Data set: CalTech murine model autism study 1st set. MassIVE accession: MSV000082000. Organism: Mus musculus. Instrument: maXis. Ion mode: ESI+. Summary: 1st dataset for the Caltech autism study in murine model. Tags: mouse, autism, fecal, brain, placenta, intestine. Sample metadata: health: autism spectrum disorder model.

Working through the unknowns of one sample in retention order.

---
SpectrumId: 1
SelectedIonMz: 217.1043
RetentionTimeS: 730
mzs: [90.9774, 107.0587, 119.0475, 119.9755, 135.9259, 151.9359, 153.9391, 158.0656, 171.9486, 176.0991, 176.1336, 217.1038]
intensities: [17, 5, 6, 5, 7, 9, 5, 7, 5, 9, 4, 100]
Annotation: Reads as inorganic or metal-containing ion. A better scan would help confirm this.

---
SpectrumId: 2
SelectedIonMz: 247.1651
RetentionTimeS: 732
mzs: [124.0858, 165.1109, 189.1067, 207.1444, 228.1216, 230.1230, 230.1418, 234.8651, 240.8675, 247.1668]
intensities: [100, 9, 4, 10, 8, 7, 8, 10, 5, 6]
assignment: ["C6H10N3+", null, null, null, null, null, null, null, null, "precursor"]
Annotation: Best ion formula, uncertain: C12H19N6+. A better scan would help confirm this.

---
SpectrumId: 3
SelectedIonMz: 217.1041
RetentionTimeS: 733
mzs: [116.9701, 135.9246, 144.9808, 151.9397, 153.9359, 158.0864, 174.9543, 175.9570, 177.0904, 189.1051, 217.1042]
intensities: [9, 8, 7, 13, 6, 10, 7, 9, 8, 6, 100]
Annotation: Reads as inorganic or metal-containing ion. A better scan would help confirm this.

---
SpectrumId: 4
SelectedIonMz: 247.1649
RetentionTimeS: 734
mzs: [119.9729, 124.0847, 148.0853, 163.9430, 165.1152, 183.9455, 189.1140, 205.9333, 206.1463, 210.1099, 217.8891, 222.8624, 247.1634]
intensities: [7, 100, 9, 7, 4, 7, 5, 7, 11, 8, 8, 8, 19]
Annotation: Best ion formula, uncertain: C12H19N6+. A better scan would help confirm this. Much of the strong signal is not assigned to this ion.

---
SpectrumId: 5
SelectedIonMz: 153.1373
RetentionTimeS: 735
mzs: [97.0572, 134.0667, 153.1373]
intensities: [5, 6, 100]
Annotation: Best ion formula, uncertain: C9H17N2+. A better scan would help confirm this.

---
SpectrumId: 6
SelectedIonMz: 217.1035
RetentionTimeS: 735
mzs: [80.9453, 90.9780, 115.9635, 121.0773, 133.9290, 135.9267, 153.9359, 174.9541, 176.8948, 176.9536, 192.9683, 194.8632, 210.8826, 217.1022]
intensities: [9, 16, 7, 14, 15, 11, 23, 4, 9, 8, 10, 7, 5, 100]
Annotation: Reads as inorganic or metal-containing ion. A better scan would help confirm this.

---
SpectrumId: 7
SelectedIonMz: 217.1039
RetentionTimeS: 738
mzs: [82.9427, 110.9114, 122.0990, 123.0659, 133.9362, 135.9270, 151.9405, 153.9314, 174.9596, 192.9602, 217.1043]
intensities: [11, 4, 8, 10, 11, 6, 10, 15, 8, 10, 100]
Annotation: Reads as inorganic or metal-containing ion. A better scan would help confirm this.

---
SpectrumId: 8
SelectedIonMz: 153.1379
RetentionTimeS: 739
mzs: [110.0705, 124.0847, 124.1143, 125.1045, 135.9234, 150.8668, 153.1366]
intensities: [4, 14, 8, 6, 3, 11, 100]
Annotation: Best ion formula, uncertain: C9H17N2+.

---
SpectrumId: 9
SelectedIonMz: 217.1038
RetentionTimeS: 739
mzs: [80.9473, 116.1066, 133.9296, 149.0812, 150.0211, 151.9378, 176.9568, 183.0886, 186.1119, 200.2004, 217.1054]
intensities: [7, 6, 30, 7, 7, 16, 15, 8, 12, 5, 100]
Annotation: Reads as inorganic or metal-containing ion. A better scan would help confirm this.

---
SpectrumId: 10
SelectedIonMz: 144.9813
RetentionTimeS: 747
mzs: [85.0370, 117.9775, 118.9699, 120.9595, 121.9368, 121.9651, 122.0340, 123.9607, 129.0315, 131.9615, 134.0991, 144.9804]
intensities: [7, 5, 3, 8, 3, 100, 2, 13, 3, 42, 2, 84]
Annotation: Reads as inorganic or metal-containing ion.

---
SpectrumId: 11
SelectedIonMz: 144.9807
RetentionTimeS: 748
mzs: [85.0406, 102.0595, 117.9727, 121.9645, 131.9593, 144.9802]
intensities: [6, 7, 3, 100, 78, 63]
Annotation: Reads as inorganic or metal-containing ion. A better scan would help confirm this.

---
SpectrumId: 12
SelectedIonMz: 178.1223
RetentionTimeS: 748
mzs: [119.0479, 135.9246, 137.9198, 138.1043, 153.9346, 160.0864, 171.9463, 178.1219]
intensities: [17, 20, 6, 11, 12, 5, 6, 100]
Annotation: Best ion formula, uncertain: C11H16NO+. A better scan would help confirm this.

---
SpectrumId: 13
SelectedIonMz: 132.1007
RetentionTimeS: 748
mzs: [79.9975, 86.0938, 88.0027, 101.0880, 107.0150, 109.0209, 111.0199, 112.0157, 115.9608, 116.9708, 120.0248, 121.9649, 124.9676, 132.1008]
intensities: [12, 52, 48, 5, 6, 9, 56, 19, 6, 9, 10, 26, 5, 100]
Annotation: Best ion formula, uncertain: C6H14NO2+. A better scan would help confirm this. Much of the strong signal is not assigned to this ion.

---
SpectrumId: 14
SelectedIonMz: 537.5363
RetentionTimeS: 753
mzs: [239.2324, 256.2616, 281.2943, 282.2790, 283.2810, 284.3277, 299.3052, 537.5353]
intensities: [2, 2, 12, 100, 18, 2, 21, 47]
assignment: [null, null, "C18H37N2+", "C18H36NO+", null, null, "C18H39N2O+", "precursor"]
Annotation: [M+H]+ of C34H68N2O2; a weak lead is N-[2-(hexadecanoylamino)ethyl]hexadecanamide, CCCCCCCCCCCCCCCC(=O)NCCNC(=O)CCCCCCCCCCCCCCC or something close to it. Class: Fatty Acyls.
Structure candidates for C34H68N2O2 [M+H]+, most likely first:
N-[2-(hexadecanoylamino)ethyl]hexadecanamide, CCCCCCCCCCCCCCCC(=O)NCCNC(=O)CCCCCCCCCCCCCCC (0.67)
not listed (0.33)

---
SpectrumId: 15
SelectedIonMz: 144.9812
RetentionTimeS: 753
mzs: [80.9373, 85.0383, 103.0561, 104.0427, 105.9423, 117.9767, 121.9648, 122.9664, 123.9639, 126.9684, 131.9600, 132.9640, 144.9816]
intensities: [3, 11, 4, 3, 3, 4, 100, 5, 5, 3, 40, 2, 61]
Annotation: Reads as inorganic or metal-containing ion.

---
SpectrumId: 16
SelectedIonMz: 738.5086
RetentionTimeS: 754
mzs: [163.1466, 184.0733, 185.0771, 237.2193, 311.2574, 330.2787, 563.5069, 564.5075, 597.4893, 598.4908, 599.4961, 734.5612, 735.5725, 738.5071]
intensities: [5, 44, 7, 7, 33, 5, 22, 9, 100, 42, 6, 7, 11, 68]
assignment: ["C12H19+", null, null, "C16H29O+", "C19H35O3+", "C22H36NO+", "C39H65NO+•", null, null, null, null, null, null, "precursor"]
Annotation: The ion is C41H73NO8P+. Class: Glycerophospholipids.

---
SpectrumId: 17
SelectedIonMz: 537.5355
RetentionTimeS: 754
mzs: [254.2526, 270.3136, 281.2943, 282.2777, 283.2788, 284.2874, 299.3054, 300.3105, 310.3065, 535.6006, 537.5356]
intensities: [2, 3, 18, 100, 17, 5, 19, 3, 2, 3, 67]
assignment: [null, null, "C18H37N2+", "C18H36NO+", null, null, "C18H39N2O+", null, null, null, "precursor"]
Annotation: [M+H]+ of C34H68N2O2; a weak lead is N-[2-(hexadecanoylamino)ethyl]hexadecanamide, CCCCCCCCCCCCCCCC(=O)NCCNC(=O)CCCCCCCCCCCCCCC or something close to it. Class: Fatty Acyls.
Structure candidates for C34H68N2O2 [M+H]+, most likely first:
N-[2-(hexadecanoylamino)ethyl]hexadecanamide, CCCCCCCCCCCCCCCC(=O)NCCNC(=O)CCCCCCCCCCCCCCC (0.68)
not listed (0.32)

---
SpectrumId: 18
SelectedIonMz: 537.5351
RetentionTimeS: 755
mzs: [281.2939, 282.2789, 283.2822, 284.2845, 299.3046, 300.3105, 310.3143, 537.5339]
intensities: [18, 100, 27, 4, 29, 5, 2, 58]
assignment: ["C18H37N2+", "C18H36NO+", null, null, "C18H39N2O+", null, null, "precursor"]
Annotation: [M+H]+ of C34H68N2O2; a weak lead is N-[2-(hexadecanoylamino)ethyl]hexadecanamide, CCCCCCCCCCCCCCCC(=O)NCCNC(=O)CCCCCCCCCCCCCCC or something close to it. Class: Fatty Acyls.
Structure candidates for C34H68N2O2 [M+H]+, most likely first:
N-[2-(hexadecanoylamino)ethyl]hexadecanamide, CCCCCCCCCCCCCCCC(=O)NCCNC(=O)CCCCCCCCCCCCCCC (0.68)
not listed (0.32)

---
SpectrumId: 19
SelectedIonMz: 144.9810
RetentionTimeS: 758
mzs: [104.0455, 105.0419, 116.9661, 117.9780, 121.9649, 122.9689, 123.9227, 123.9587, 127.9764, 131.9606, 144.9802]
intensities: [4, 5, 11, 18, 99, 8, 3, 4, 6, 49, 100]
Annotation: Reads as inorganic or metal-containing ion.

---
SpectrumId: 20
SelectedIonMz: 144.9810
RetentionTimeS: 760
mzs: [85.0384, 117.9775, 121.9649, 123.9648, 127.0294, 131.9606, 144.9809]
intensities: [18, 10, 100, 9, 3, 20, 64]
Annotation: Reads as inorganic or metal-containing ion.

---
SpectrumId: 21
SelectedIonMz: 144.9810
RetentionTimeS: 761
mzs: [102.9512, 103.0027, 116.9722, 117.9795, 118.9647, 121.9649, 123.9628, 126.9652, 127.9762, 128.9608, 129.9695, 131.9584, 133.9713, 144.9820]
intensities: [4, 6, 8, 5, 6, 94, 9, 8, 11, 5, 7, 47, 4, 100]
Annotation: Reads as inorganic or metal-containing ion.

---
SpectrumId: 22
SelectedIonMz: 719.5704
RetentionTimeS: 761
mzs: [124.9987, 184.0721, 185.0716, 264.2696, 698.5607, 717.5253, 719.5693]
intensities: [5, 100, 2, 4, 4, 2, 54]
assignment: [null, "C5H15NO4P+", null, null, null, null, "precursor"]
Annotation: C39H80N2O7P+; most likely C39H79N2O7P as [M+H]+. No structure assigned.

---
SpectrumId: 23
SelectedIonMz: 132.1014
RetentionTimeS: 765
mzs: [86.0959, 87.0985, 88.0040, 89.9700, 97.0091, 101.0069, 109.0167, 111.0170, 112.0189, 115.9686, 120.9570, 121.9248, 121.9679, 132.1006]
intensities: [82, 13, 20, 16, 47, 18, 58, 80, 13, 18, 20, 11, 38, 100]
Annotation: Best ion formula, uncertain: C6H14NO2+. Much of the strong signal is not assigned to this ion.

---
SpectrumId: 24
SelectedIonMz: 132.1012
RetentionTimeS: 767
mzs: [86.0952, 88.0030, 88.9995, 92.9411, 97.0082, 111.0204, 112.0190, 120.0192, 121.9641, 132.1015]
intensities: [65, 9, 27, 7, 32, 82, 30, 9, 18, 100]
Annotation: The ion is C6H14NO2+. A better scan would help confirm this. Much of the strong signal is not assigned to this ion.

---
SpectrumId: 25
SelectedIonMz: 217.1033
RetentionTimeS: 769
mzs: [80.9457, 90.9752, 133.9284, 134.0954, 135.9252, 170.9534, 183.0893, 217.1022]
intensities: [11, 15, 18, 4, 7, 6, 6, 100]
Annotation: Reads as inorganic or metal-containing ion. A better scan would help confirm this.

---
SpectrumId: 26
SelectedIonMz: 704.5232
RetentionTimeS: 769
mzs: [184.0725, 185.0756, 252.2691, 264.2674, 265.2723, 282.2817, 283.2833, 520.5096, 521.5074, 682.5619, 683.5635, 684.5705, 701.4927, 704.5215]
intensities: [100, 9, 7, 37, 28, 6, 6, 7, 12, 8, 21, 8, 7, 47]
assignment: ["C5H15NO4P+", null, "C17H34N+", "C18H34N+", null, null, null, null, null, null, null, null, null, "precursor"]
Annotation: Tentatively the lipid PC 30:1 (C38H74NO8P, [M+H]+).

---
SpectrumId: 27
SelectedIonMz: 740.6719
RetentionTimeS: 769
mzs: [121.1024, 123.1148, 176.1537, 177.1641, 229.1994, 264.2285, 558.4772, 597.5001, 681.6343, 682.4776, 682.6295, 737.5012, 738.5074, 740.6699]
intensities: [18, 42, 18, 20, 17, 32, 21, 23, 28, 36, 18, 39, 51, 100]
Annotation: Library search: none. Formula: undetermined.

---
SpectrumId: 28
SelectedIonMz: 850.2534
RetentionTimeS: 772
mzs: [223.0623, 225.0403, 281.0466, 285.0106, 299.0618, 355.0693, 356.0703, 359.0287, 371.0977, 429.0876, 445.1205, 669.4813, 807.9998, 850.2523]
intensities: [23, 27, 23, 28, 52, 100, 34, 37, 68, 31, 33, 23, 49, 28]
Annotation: Reads as siloxane background ion.

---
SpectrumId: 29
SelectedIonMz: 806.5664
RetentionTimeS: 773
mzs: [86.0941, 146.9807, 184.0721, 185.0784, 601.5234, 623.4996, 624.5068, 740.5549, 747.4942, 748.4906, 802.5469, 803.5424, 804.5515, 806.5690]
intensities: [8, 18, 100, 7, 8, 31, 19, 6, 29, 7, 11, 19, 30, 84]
assignment: [null, null, "C5H15NO4P+", null, null, null, null, "C42H79NO7P+ loss of C4H2O", "C43H72O8P+ loss of C3H9N", "C42H71NO8P+ loss of C4H10", null, null, null, "precursor"]
Annotation: C46H81NO8P+; most likely C46H80NO8P as [M+H]+. No structure assigned. Class: Glycerophospholipids.
